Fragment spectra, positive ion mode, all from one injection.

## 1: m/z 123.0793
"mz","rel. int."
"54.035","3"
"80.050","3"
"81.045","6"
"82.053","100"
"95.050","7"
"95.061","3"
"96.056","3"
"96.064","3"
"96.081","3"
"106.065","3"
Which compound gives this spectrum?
Fragments with one fitting formula: 95.050 C6H7O+, 81.045 C4H5N2+. Observed at 720 s.

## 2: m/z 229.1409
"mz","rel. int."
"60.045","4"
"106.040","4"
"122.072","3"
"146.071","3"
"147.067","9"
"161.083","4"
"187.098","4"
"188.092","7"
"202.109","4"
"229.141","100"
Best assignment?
Tentative composition C10H22NaO4+. The call may need more than this one scan. Observed at 706 s.

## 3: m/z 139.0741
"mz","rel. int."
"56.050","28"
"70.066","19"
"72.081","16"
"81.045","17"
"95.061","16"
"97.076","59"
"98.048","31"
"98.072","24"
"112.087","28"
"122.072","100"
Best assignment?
Fragments with one fitting formula: 122.072 C6H8N3+, 97.076 C5H9N2+, 95.061 C5H7N2+, 81.045 C4H5N2+, 72.081 C4H10N+, 70.066 C4H8N+. Observed at 710 s.

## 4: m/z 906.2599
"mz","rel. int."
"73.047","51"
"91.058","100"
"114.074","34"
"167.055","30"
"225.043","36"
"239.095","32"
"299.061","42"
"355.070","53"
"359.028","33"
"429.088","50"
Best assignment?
Reads as siloxane background ion. (p = 0.95). Observed at 702 s.

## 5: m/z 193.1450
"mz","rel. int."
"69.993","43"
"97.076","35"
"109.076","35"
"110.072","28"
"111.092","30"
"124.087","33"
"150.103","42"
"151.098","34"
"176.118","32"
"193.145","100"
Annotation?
Tentative composition C10H17N4+. (p = 0.81). Observed at 712 s.
Assigned peaks: 193.145 = C10H17N4+ (precursor); 176.118 = C10H14N3+ (NH3 lost); 151.098 = C7H11N4+ (C3H6 lost); 150.103 = C8H12N3+ (C2H5N lost); 124.087 = C6H10N3+ (C4H7N lost); 111.092 = C6H11N2+ (C4H6N2 lost); 110.072 = C5H8N3+ (C5H9N lost); 109.076 = C6H9N2+ (C4H8N2 lost); 97.076 = C5H9N2+ (C5H8N2 lost)

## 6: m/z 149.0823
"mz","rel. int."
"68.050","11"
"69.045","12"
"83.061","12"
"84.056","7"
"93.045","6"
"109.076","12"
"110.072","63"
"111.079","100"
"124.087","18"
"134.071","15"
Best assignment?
Tentative composition C7H9N4+. Observed at 716 s.

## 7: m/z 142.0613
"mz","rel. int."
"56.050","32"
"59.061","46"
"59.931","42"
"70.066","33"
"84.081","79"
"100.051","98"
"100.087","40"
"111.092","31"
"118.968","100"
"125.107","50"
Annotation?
Ion C5H8N3O2+, likely [M+H]+ of C5H7N3O2; structure open. Observed at 715 s.

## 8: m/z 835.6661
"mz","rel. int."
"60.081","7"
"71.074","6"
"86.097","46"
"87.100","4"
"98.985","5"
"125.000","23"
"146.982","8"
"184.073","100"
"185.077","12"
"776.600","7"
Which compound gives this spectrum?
Tentative composition C47H93N2NaO6P+. (p = 0.60). Observed at 727 s.
Assigned peaks: 146.982 = C2H5NaO4P+; 86.097 = C5H12N+; 60.081 = C3H10N+

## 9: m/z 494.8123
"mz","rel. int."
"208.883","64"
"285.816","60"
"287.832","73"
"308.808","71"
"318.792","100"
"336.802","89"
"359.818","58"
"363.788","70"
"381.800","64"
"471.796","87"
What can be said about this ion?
Reads as inorganic or metal-containing ion. (p = 0.80). Observed at 712 s.

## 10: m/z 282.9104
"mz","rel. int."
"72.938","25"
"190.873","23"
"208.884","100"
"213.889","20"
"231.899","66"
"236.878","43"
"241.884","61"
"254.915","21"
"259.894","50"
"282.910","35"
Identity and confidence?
Reads as inorganic or metal-containing ion. (p = 0.80). Observed at 733 s.

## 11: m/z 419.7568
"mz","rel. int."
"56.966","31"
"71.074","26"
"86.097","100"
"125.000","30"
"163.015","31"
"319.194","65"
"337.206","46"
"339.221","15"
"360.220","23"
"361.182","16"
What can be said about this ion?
Fragments with one fitting formula: 86.097 C5H12N+. Observed at 731 s.

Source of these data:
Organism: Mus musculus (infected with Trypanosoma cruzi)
Mass spectrometer: Q Exactive
This injection: method: polar C18, positive mode, Q Exactive; material: blood plasma; latitude and longitude as deposited: 35.19 N, 97.44 W; extract: methanol (100%); health: acute Chagas disease; treatment: vehicle
Data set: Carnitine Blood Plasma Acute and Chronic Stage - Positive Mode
